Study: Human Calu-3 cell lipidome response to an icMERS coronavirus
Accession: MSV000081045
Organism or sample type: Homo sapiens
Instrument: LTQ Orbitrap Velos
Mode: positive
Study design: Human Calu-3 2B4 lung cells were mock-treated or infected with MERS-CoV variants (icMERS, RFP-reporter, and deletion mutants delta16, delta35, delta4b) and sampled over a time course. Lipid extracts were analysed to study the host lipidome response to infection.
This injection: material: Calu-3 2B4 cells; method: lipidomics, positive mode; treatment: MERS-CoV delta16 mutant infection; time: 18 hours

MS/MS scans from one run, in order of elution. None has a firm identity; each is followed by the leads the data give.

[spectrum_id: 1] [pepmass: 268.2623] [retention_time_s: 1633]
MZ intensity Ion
268.2631 100 C17H34NO+ precursor
233.2262 26 C17H29+
251.2366 21 C17H31O+
97.1008 11 C7H13+
114.0912 9 C6H12NO+
135.1167 9 C10H15+
149.1324 8
111.1165 7 C8H15+
95.0851 7 C7H11+
121.1011 6 C9H13+
128.1069 6 C7H14NO+
163.1481 5
100.0753 5 C5H10NO+
109.1009 5 C8H13+
177.1633 5
142.1225 5 C8H16NO+
123.1166 4 C9H15+
125.0958 4 C8H13O+
//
Tentatively the lipid FA 17:1 amide (C17H33NO, [M+H]+). Confidence 0.63.

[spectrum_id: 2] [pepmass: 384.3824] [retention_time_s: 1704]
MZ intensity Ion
384.3820 100 C24H50NO2+ precursor
366.3722 17 C24H48NO+
355.3761 12
356.3792 6
103.0750 3 C5H11O2+
122.0963 3 C8H12N+
128.9532 1
300.3269 1 C19H42NO+
354.3703 1
105.0698 1
//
Tentative composition C24H50NO2+. Confidence 0.80.
Possible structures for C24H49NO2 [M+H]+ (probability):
- 36% CCCCCCCCCCCCCCCCCCNCCCCCC(=O)O
- 10% 8-(hexadecylamino)octanoic acid, CCCCCCCCCCCCCCCCNCCCCCCCC(=O)O
- 7% NAE 22:0, CCCCCCCCCCCCCCCCCCCCCC(=O)NCCO
- 47% something else

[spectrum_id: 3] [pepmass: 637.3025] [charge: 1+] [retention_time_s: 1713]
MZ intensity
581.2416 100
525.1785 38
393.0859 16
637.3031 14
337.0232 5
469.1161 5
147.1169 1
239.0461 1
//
Losses from the precursor: C4H8 to 581.2416. Tentative formulas, best first: C27H50NaO15+ (score 0.33, explains 100%). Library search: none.

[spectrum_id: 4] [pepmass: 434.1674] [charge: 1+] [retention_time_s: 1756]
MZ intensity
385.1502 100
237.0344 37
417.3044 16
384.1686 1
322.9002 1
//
Tentative composition C22H25N3NaO5+.

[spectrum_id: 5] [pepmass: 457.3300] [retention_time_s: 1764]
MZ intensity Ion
195.1377 100 C12H19O2+
401.2256 15
128.9531 12
109.1003 9 C8H13+
151.1482 8 C11H19+
139.0746 6 C8H11O2+
149.1321 6 C11H17+
164.9216 5
439.3417 4
350.6989 4
247.9813 4
317.0036 3
224.7917 3
291.1892 3
//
Tentative composition C29H45O4+. This scan alone may not settle the call. Confidence 0.78.
Possible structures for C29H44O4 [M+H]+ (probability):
- 11% Callystatin A, CCC(C=CC1CC=CC(=O)O1)=CC(C)CC=CC(C)=CC(C)C(=O)C(C)C(O)C(C)CC
- 89% something else

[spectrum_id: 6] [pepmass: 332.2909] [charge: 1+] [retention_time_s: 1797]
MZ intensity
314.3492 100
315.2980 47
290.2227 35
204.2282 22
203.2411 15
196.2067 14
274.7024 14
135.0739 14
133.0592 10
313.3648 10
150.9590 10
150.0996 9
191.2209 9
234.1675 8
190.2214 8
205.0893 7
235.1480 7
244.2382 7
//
Tentative composition C20H39NNaO+. Another ion of the same compound would help confirm this.

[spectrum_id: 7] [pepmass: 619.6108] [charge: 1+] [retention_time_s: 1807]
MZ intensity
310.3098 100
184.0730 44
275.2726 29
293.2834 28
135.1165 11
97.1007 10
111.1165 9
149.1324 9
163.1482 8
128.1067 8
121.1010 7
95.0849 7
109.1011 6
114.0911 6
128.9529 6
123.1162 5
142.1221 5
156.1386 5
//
Possibly a dimer of the ion at 310.3098. Low-mass fragments fit 163.1482 C12H19+, 156.1386 C9H18NO+, 149.1324 C11H17+, 135.1165 C10H15+, 128.1067 C7H14NO+, 123.1162 C9H15+, 121.1010 C9H13+, 114.0911 C6H12NO+, 111.1165 C8H15+, 109.1011 C8H13+, 97.1007 C7H13+, 95.0849 C7H11+. No confident formula. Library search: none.

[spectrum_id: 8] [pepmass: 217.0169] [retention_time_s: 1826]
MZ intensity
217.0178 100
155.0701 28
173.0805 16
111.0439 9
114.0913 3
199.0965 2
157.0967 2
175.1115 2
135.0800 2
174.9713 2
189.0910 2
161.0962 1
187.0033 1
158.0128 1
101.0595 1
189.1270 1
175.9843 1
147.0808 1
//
Low-mass fragments fit 111.0439 C6H7O2+. No confident formula. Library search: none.

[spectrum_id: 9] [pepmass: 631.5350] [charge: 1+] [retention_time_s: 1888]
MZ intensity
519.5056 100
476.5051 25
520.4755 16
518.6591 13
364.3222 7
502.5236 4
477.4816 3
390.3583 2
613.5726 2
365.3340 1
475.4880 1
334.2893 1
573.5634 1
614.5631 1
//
Reads as inorganic or metal-containing ion. This scan alone may not settle the call. Confidence 0.78.

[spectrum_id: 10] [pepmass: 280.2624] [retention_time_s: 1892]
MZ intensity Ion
280.2631 100 C18H34NO+ precursor
263.2365 100 C18H31O+
245.2260 76 C18H29+
109.1009 19 C8H13+
95.0851 18 C7H11+
123.1166 12 C9H15+
149.1323 12 C11H17+
163.1481 11 C12H19+
165.1637 11 C12H21+
114.0912 11 C6H12NO+
179.1793 11 C13H23+
161.1324 11
135.1166 11 C10H15+
147.1167 9 C11H15+
121.1010 9 C9H13+
128.1068 9 C7H14NO+
151.1481 9 C11H19+
97.1008 9 C7H13+
//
Likely the lipid FA 18:2 amide (C18H33NO, [M+H]+). Confidence 0.77.

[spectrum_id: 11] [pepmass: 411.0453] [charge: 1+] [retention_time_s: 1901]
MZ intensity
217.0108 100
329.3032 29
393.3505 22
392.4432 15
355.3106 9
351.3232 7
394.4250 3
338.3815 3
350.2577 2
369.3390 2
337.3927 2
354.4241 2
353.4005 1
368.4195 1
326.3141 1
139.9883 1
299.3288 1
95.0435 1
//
Tentative formulas, best first: C18H16ClO9+ (score 0.09, explains 21%). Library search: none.

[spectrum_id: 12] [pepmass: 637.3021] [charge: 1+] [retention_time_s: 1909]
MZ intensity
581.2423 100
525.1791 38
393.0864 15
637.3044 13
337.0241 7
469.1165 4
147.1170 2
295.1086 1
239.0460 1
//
Losses from the precursor: C4H8 to 581.2423. Tentative formulas, best first: C27H50NaO15+ (score 0.44, explains 100%). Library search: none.

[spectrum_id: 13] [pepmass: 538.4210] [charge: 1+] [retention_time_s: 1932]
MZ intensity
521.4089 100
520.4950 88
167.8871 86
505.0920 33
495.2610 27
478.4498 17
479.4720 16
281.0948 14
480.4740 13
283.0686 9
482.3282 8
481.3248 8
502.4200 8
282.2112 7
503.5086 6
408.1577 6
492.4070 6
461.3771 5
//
Composition C28H61NO6P+; not identified further. This scan alone may not settle the call.

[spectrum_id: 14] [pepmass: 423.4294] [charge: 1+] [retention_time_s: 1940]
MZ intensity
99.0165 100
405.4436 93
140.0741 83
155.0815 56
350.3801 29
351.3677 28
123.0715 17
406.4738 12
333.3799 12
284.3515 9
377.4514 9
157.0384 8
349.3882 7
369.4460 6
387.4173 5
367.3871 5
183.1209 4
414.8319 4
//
Tentative composition C27H55N2O+. This scan alone may not settle the call. Some main peaks are unassigned, so the spectrum may be mixed.

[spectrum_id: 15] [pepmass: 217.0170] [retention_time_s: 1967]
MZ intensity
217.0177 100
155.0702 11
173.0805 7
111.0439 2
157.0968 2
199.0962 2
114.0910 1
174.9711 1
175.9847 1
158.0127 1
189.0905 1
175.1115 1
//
Low-mass fragments fit 111.0439 C6H7O2+. No confident formula. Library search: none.
